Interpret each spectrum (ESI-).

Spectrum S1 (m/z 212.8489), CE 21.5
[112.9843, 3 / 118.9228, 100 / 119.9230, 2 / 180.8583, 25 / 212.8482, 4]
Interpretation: Likely inorganic or metal-containing ion. The spectrum may be mixed. It comes off at 27.1 min.

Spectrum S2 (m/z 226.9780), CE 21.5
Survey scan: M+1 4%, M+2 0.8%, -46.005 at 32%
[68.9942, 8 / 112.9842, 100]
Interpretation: Likely inorganic or metal-containing ion. A better scan would help confirm this. It comes off at 27.0 min.

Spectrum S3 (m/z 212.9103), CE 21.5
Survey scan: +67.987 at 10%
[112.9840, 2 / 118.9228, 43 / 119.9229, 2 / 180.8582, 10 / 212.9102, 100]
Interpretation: Likely inorganic or metal-containing ion. It comes off at 27.1 min.

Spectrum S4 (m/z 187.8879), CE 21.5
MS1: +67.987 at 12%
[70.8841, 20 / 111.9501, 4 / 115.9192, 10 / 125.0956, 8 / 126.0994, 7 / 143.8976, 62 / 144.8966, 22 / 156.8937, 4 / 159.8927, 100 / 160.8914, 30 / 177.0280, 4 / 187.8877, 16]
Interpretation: Likely inorganic or metal-containing ion. It comes off at 27.1 min.

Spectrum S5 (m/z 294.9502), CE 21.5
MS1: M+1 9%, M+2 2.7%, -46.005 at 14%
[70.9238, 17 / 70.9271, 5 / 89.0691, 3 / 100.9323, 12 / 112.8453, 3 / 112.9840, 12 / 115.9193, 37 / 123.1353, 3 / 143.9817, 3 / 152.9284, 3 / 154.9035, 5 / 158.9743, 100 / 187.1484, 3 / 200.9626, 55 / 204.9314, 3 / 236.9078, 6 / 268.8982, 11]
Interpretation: Likely inorganic or metal-containing ion. It comes off at 27.1 min.

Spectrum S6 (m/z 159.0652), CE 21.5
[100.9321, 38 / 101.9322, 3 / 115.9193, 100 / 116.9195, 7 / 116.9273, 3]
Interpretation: Likely inorganic or metal-containing ion. The spectrum may be mixed. It comes off at 27.1 min.

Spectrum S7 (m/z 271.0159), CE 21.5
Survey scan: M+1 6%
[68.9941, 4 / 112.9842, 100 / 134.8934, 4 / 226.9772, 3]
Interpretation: Likely inorganic or metal-containing ion. It comes off at 27.1 min.

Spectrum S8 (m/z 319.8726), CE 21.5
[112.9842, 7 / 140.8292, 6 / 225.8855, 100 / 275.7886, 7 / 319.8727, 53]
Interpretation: Likely inorganic or metal-containing ion. A better scan would help confirm this. It comes off at 27.1 min.

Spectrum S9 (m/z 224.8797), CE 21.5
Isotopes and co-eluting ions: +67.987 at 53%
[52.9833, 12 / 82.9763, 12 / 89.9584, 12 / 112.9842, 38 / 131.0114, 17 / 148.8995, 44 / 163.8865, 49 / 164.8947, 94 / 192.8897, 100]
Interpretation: Likely inorganic or metal-containing ion. It comes off at 27.1 min.

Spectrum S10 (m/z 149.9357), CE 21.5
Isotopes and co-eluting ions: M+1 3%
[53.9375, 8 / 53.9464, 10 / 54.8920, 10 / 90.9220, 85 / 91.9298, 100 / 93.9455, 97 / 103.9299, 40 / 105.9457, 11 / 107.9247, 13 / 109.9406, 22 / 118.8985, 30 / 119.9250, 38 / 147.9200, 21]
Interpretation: Likely inorganic or metal-containing ion. It comes off at 27.1 min.

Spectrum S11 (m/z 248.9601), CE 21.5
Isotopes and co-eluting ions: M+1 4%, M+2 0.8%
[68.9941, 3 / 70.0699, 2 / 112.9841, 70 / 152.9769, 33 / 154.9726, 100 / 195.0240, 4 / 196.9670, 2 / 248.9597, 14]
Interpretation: Likely inorganic or metal-containing ion. It comes off at 27.1 min.

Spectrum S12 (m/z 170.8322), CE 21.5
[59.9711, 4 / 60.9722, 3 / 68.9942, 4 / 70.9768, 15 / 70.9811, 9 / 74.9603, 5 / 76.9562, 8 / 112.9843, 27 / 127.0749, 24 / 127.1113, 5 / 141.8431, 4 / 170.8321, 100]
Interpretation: Likely inorganic or metal-containing ion. A better scan would help confirm this. The spectrum may be mixed. It comes off at 27.0 min.

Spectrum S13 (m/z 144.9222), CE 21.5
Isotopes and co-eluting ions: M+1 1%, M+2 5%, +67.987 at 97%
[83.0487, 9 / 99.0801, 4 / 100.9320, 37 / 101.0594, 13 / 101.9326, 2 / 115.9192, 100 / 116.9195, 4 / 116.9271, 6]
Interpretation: Likely inorganic or metal-containing ion. It comes off at 27.1 min.

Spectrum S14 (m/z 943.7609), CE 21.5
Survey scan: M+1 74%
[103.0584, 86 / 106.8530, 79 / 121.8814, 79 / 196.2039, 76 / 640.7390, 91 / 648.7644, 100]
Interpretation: Tentative composition C58H103O9-. A better scan would help confirm this. Some main peaks are unassigned, so the spectrum may be mixed. It comes off at 27.1 min.

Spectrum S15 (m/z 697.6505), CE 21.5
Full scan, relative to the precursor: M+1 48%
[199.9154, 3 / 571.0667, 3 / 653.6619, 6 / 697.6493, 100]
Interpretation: Tentative composition C47H85O3-. A better scan would help confirm this. It comes off at 27.1 min.

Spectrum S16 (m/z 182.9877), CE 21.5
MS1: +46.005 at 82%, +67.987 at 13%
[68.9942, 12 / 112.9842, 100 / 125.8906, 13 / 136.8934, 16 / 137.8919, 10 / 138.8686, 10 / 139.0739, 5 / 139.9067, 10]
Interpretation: Likely inorganic or metal-containing ion. It comes off at 27.0 min.

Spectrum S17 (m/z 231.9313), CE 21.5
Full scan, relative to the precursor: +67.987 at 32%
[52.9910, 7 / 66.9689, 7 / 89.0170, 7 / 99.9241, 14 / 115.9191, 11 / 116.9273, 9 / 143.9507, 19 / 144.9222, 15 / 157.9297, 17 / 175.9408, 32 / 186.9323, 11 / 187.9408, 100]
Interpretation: Likely inorganic or metal-containing ion. It comes off at 27.1 min.

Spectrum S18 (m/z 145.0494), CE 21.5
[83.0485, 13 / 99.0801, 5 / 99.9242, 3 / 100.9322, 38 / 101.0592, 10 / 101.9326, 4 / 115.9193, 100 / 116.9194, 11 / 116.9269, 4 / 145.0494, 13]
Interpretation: Likely inorganic or metal-containing ion. The spectrum may be mixed. It comes off at 27.1 min.

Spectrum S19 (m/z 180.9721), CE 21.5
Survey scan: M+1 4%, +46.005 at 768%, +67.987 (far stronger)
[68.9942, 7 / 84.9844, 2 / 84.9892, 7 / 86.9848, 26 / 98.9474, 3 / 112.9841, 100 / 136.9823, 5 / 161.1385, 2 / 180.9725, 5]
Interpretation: Likely inorganic or metal-containing ion. It comes off at 27.1 min.

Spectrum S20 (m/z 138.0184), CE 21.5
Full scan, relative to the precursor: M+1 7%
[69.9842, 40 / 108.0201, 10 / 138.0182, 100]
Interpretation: Likely inorganic or metal-containing ion. A better scan would help confirm this. It comes off at 27.1 min.

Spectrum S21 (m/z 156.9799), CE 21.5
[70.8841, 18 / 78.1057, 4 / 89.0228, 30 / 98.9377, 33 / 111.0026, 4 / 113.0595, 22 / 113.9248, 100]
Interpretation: Likely inorganic or metal-containing ion. A better scan would help confirm this. The spectrum may be mixed. It comes off at 27.1 min.

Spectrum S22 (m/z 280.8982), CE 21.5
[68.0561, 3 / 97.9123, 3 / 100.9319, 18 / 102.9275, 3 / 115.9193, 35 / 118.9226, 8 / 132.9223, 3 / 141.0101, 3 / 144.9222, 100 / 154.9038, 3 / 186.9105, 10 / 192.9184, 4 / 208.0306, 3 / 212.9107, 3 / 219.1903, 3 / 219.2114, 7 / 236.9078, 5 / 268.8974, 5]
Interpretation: Likely inorganic or metal-containing ion. It comes off at 27.1 min.

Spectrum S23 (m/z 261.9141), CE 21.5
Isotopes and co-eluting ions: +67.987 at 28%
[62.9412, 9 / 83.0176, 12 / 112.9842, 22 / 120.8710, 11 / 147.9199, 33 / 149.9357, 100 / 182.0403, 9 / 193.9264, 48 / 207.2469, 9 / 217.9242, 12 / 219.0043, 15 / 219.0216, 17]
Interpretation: Likely inorganic or metal-containing ion. It comes off at 27.1 min.

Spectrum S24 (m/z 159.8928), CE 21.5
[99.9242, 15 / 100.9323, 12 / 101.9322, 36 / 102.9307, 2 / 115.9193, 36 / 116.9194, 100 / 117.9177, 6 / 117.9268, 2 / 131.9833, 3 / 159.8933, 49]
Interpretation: Likely inorganic or metal-containing ion. The spectrum may be mixed. It comes off at 27.1 min.

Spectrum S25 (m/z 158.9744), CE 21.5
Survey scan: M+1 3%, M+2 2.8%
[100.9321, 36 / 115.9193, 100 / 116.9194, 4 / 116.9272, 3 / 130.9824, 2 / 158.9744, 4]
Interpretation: Likely inorganic or metal-containing ion. It comes off at 27.1 min.

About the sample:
Organism: Solanum lycopersicum
Mass spectrometer: Thermo Q Exactive Plus Orbitrap
Sample metadata: strain: Moneymaker; treatment: hypoxia (48 h waterlogging); method: C30 reversed phase, negative mode; material: roots; extract: isopropanol/chloroform/methanol lipid extraction; chromatography: Reversed phase; Thermo Accucore C30 (150 x 2.1mm,2.6um)
Project: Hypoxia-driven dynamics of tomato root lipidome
